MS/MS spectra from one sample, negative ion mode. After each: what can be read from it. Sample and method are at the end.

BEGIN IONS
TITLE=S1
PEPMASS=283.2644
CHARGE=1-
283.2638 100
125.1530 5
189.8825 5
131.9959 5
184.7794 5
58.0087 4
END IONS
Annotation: Ion formula probably C18H35O2-. Retention 553 s. CE 35.

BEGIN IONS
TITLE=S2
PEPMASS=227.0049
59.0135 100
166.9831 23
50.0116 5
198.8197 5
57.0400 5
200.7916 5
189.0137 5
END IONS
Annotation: Formula candidates: C6H11O5S2- 0.61. If right, neutral C6H12O5S2, [M-H]-. Under C6H11O5S2-: main product ions: 166.9831 C4H7O3S2-, 59.0135 C2H3O2-. The spectrum may be mixed. Retention 553 s. CE 35.

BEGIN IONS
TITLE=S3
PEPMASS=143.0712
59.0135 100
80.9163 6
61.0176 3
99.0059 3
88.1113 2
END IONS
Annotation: Ion C7H11O3-, likely [M-H]- of C7H12O3; structure open. The spectrum may be mixed. Retention 554 s. CE 35.
Peak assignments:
59.0135: C2H3O2- (loss of C5H8O)

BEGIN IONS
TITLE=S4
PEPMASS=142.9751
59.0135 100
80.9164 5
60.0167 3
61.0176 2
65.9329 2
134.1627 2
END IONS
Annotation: Ion formula probably C2H4ClO5-. Another ion of the same compound would help confirm this. The spectrum may be mixed. Retention 554 s. CE 35.

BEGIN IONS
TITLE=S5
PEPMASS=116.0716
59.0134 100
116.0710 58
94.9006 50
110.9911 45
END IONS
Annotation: Ion C5H10NO2-, likely [M-H]- of C5H11NO2; structure open. Retention 555 s. CE 35.
Peak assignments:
59.0134: C2H3O2- (loss of C3H7N)
116.0710: precursor

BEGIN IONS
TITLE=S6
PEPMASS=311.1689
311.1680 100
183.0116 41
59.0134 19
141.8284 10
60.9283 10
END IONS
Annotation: Ion formula probably C17H27O3S-. A better scan would help confirm this. The spectrum may be mixed. Retention 555 s. CE 35.
Peak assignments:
59.0134: C2H3O2-
183.0116: C8H7O3S-
311.1680: precursor
Possible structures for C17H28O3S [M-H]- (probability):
0.04 4-undecylbenzenesulfonic acid, CCCCCCCCCCCc1ccc(S(=O)(=O)O)cc1
0.04 C11-LAS, CCCCCCC(CCCC)c1ccc(S(=O)(=O)O)cc1
0.03 4-undecan-3-ylbenzenesulfonic acid, CCCCCCCCC(CC)c1ccc(S(=O)(=O)O)cc1
0.89 not listed

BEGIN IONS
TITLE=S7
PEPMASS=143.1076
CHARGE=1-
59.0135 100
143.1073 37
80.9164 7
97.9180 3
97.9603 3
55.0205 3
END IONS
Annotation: Ion C8H15O2-, likely [M-H]- of C8H16O2; structure open. Retention 556 s. CE 35.
Peak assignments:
59.0135: C2H3O2- (loss of C6H12)
143.1073: precursor
Possible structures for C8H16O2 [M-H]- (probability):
0.25 Hexyl acetate, CCCCCCOC(C)=O
0.75 not listed

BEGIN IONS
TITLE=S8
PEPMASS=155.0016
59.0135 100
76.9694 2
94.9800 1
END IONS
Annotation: Ion formula probably C3H7O5S-. This spectrum alone may not be enough to confirm it. Retention 556 s. CE 35.
Peak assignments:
59.0135: C2H3O2- (loss of CH4O3S)
Possible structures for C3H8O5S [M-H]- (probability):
0.45 LLQ, O=S(=O)(O)CC(O)CO
0.03 2,2-dihydroxypropane-1-sulfonic acid, CC(O)(O)CS(=O)(=O)O
0.52 not listed

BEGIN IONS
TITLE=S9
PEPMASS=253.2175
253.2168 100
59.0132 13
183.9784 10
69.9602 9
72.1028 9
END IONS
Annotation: Ion formula probably C16H29O2-. Retention 556 s. CE 35.

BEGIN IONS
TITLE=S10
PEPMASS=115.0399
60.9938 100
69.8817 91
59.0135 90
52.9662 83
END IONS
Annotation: Ion formula probably C5H7O3-. The spectrum may be mixed. Retention 557 s. CE 35.
Peak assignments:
59.0135: C2H3O2- (loss of C3H4O)
60.9938: CHO3- (loss of C4H6)

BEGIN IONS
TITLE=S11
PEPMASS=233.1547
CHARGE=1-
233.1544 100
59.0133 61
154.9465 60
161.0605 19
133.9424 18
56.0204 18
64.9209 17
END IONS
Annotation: Ion formula probably C15H21O2-. A better scan would help confirm this. Retention 557 s. CE 35.

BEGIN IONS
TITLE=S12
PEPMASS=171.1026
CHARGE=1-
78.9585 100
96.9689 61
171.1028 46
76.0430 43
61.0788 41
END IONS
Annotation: Ion formula probably C9H15O3-. Some main peaks are unassigned, so the spectrum may be mixed. The spectrum may be mixed. Retention 557 s. CE 35.

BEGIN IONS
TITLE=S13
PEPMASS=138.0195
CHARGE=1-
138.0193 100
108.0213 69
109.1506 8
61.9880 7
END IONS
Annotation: Ion C6H4NO3-, likely [M-H]- of C6H5NO3; structure open. Retention 558 s. CE 35.

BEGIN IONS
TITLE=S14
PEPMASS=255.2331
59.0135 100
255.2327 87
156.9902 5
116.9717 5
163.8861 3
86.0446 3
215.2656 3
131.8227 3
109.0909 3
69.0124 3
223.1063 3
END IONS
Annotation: Ion C16H31O2-, likely [M-H]- of C16H32O2; structure open. A better scan would help confirm this. Retention 558 s. CE 35.
Peak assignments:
59.0135: C2H3O2-
255.2327: precursor
Possible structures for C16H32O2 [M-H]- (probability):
0.12 Tetradecyl acetate, CCCCCCCCCCCCCCOC(C)=O
0.05 tetradecan-2-yl acetate, CCCCCCCCCCCCC(C)OC(C)=O
0.03 tetradecan-7-yl acetate, CCCCCCCC(CCCCCC)OC(C)=O
0.80 not listed

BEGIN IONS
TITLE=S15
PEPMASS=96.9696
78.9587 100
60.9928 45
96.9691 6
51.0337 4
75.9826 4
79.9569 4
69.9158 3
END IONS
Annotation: Ion formula probably CH2ClO3-. A better scan would help confirm this. Retention 558 s. CE 35.
Peak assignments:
60.9928: CHO3- (loss of HCl)
78.9587: CClO2- (loss of H2O)
96.9691: precursor
Possible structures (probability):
0.25 chloromethanetriol, OC(O)(O)Cl as [M-H]-
0.06 Carbonic acid, O=C(O)O as [M+Cl]-
0.69 not listed

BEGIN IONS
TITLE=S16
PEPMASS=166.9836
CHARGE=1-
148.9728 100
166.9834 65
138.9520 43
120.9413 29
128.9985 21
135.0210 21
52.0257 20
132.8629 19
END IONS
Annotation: Losses from the precursor: H2O to 148.9728, C2H4 to 138.9520, C2H6O to 120.9413. Retention 558 s. CE 35.

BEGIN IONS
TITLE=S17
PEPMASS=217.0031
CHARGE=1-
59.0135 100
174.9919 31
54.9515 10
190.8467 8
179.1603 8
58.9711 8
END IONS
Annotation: Losses from the precursor: C2H2O to 174.9919. Formula candidates: C5H5N4O4S- 0.14; C4H11O6P2- 0.13. Retention 558 s. CE 35.

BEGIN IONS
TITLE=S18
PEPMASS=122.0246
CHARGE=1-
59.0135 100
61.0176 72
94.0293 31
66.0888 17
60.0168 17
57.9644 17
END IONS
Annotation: Ion C6H4NO2-, likely [M-H]- of C6H5NO2; structure open. Retention 559 s. CE 35.

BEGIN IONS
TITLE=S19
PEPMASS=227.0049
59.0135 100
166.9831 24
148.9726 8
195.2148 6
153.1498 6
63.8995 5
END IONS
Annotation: Formula candidates: C6H11O5S2- 0.62. If right, neutral C6H12O5S2, [M-H]-. Under C6H11O5S2-: main product ions: 166.9831 C4H7O3S2-, 148.9726 C4H5O2S2-, 59.0135 C2H3O2-. The spectrum may be mixed. Retention 559 s. CE 35.

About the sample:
Source: Vibrio cholerae
Mass spectrometer: Thermo Fusion Orbitrap
Material: bacterial cells
Strain: N16961 background
Method: hilic neg
This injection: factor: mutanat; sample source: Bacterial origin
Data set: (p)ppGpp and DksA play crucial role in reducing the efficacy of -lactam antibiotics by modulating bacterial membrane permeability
